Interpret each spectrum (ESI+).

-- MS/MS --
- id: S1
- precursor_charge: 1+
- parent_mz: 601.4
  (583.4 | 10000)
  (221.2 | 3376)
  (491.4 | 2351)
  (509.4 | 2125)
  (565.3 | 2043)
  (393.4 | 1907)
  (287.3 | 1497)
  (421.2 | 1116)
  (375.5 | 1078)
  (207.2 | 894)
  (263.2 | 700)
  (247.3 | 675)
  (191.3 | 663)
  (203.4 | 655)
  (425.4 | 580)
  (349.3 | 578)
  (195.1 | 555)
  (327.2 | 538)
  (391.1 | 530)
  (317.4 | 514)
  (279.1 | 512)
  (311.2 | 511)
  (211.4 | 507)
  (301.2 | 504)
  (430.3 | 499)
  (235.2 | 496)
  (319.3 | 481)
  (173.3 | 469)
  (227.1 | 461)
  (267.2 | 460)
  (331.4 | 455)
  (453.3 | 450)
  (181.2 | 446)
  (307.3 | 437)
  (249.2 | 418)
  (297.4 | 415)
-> Ion formula probably C40H57O4+. The call may need more than this one scan. Retention time: 47.0 min. CE 35.

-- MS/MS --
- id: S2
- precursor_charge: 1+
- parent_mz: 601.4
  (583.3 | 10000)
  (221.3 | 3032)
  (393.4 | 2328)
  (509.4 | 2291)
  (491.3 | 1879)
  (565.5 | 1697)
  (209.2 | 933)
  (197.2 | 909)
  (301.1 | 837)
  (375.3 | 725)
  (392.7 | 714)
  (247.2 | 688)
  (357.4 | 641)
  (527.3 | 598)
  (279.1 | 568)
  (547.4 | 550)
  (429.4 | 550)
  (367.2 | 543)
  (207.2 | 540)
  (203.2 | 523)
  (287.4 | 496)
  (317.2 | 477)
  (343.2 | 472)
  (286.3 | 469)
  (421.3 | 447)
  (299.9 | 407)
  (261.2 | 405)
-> Ion formula probably C40H57O4+. The call may need more than this one scan. Retention time: 47.1 min. CE 35.

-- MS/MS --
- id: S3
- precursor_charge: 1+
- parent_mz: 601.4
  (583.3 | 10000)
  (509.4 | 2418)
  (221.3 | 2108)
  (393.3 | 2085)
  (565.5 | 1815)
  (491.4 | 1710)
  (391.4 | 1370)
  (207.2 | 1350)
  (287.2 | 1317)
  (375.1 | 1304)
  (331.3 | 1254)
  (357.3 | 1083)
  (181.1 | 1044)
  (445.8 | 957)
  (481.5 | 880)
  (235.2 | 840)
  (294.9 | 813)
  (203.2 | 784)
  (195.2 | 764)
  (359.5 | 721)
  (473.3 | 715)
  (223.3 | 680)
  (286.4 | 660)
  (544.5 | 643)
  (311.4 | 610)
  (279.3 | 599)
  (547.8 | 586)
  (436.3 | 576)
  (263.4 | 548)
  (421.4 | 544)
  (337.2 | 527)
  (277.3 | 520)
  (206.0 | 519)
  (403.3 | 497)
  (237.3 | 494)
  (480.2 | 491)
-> Ion formula probably C40H57O4+. The call may need more than this one scan. Retention time: 47.1 min. CE 35.

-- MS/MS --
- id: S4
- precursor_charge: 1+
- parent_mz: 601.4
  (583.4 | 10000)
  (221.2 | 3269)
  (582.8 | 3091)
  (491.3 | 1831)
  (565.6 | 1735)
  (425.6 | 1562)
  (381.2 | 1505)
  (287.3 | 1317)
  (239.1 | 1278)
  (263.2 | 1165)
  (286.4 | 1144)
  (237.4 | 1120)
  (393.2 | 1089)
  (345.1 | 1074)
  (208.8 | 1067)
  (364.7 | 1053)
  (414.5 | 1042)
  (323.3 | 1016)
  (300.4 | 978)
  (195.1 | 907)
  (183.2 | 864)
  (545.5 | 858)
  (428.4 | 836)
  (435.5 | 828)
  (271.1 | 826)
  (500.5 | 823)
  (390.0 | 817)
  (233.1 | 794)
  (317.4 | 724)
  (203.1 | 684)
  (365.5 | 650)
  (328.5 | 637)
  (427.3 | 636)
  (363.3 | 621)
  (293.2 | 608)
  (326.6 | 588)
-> Ion formula probably C40H57O4+. The call may need more than this one scan. Retention time: 47.1 min. CE 35.

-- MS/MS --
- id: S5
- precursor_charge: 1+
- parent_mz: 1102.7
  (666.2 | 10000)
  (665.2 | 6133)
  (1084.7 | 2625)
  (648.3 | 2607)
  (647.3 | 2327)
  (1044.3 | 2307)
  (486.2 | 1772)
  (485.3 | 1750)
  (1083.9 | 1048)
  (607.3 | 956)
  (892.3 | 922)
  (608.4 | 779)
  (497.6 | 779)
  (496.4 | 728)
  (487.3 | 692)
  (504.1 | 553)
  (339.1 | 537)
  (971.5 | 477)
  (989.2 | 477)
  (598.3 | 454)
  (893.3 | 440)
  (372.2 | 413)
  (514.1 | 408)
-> [M+H]+ of C60H92N8O11; a weak lead is Aureobasidin A, CCC(C)C1NC(=O)C2CCCN2C(=O)C(Cc2ccccc2)N(C)C(=O)C(Cc2ccccc2)NC(=O)C(C(C)C)N(C)C(=O)C(C(C)CC)OC(=O)C(C(C)(C)O)N(C)C(=O)C(CC(C)C)NC(=O)C(C(C)C)N(C)C1=O or something close to it. The selected precursor is its M+1 isotope peak. Retention time: 47.3 min. CE 35.

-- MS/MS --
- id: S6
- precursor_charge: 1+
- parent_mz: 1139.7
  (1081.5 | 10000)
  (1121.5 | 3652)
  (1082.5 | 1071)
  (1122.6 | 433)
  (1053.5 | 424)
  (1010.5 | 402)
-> Ion formula probably C60H92KN8O11+. Another ion of the same compound would help confirm this. Retention time: 48.8 min. CE 35.

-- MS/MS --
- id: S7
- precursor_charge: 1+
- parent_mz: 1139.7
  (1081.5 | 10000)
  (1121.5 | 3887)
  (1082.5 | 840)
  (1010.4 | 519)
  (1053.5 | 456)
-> Ion formula probably C60H92KN8O11+. Another ion of the same compound would help confirm this. Retention time: 48.8 min. CE 35.

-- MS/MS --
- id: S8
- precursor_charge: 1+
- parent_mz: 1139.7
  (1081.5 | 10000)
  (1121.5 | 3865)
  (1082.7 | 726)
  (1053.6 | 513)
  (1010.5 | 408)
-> Ion formula probably C60H92KN8O11+. Another ion of the same compound would help confirm this. Retention time: 48.9 min. CE 35.

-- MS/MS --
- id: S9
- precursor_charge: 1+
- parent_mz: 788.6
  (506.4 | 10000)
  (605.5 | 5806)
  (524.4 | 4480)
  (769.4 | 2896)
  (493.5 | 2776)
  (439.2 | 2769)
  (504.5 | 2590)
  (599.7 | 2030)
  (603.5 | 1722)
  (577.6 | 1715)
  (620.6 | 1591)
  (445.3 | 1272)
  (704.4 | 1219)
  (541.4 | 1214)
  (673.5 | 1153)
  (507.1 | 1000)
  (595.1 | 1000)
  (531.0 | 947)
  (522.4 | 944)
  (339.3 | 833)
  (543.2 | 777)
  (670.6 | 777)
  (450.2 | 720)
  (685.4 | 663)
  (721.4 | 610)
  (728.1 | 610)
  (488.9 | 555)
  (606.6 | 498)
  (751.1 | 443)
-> Ion formula probably C44H87NO8P+. The call may need more than this one scan. Retention time: 49.4 min. CE 35.

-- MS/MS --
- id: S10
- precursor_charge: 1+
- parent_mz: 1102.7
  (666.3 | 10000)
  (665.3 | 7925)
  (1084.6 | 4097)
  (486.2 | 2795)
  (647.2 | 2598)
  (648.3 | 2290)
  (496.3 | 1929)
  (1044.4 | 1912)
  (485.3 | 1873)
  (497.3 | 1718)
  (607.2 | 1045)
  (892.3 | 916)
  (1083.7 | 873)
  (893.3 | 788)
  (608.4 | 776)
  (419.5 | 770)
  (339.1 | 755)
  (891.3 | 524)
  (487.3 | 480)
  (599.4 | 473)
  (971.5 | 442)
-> [M+H]+ of C60H92N8O11; a weak lead is Aureobasidin A, CCC(C)C1NC(=O)C2CCCN2C(=O)C(Cc2ccccc2)N(C)C(=O)C(Cc2ccccc2)NC(=O)C(C(C)C)N(C)C(=O)C(C(C)CC)OC(=O)C(C(C)(C)O)N(C)C(=O)C(CC(C)C)NC(=O)C(C(C)C)N(C)C1=O or something close to it. The selected precursor is its M+1 isotope peak. Retention time: 49.5 min. CE 35.

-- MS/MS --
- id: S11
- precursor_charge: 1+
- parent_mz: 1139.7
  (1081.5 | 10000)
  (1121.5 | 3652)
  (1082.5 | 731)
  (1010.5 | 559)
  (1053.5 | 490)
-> Ion formula probably C60H92KN8O11+. Another ion of the same compound would help confirm this. Retention time: 49.5 min. CE 35.

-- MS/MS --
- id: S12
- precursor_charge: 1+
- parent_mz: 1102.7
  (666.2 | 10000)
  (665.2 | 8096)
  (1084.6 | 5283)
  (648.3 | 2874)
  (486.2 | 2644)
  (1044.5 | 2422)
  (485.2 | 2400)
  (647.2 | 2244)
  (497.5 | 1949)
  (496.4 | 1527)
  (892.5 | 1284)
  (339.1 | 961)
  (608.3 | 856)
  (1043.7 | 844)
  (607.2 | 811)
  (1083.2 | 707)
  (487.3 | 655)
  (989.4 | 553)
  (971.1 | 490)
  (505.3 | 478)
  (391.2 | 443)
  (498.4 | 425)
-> [M+H]+ of C60H92N8O11; a weak lead is Aureobasidin A, CCC(C)C1NC(=O)C2CCCN2C(=O)C(Cc2ccccc2)N(C)C(=O)C(Cc2ccccc2)NC(=O)C(C(C)C)N(C)C(=O)C(C(C)CC)OC(=O)C(C(C)(C)O)N(C)C(=O)C(CC(C)C)NC(=O)C(C(C)C)N(C)C1=O or something close to it. The selected precursor is its M+1 isotope peak. Retention time: 49.5 min. CE 35.

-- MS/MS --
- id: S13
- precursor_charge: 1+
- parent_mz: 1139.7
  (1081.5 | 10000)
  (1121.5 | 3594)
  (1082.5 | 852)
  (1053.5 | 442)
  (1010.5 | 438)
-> Ion formula probably C60H92KN8O11+. Another ion of the same compound would help confirm this. Retention time: 49.5 min. CE 35.

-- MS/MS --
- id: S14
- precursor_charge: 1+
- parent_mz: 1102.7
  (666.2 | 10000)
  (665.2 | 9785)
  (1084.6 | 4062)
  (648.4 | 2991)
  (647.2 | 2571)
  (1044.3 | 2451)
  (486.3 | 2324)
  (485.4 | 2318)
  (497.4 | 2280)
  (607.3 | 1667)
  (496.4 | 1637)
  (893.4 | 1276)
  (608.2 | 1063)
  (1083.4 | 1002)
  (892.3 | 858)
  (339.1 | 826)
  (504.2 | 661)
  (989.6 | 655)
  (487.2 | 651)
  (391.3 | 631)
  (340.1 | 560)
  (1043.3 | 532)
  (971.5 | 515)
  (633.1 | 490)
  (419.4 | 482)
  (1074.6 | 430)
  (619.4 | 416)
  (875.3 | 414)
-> [M+H]+ of C60H92N8O11; a weak lead is Aureobasidin A, CCC(C)C1NC(=O)C2CCCN2C(=O)C(Cc2ccccc2)N(C)C(=O)C(Cc2ccccc2)NC(=O)C(C(C)C)N(C)C(=O)C(C(C)CC)OC(=O)C(C(C)(C)O)N(C)C(=O)C(CC(C)C)NC(=O)C(C(C)C)N(C)C1=O or something close to it. The selected precursor is its M+1 isotope peak. Retention time: 49.5 min. CE 35.

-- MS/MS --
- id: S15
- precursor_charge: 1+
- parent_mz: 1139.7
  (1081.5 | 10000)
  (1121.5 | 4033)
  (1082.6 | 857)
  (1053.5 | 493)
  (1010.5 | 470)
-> Ion formula probably C60H92KN8O11+. Another ion of the same compound would help confirm this. Retention time: 49.6 min. CE 35.

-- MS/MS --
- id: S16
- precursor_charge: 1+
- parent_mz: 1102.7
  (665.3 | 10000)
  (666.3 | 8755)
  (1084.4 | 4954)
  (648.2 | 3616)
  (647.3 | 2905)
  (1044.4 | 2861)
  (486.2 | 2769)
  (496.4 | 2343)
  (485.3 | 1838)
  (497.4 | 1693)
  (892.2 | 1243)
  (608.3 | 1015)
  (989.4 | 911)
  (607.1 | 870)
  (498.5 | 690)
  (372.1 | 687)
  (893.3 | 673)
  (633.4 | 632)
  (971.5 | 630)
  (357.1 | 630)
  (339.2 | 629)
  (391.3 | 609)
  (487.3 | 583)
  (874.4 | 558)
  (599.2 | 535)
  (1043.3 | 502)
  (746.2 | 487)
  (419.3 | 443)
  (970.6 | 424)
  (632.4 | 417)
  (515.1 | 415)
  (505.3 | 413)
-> [M+H]+ of C60H92N8O11; a weak lead is Aureobasidin A, CCC(C)C1NC(=O)C2CCCN2C(=O)C(Cc2ccccc2)N(C)C(=O)C(Cc2ccccc2)NC(=O)C(C(C)C)N(C)C(=O)C(C(C)CC)OC(=O)C(C(C)(C)O)N(C)C(=O)C(CC(C)C)NC(=O)C(C(C)C)N(C)C1=O or something close to it. The selected precursor is its M+1 isotope peak. Retention time: 49.6 min. CE 35.

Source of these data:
Study organism: Spinacia oleracea
Mass spectrometer: LTQ-FT (Thermo Fisher Scientific)
Run details: treatment: normal film; tissue: leaf; organism: Spinacia oleracea
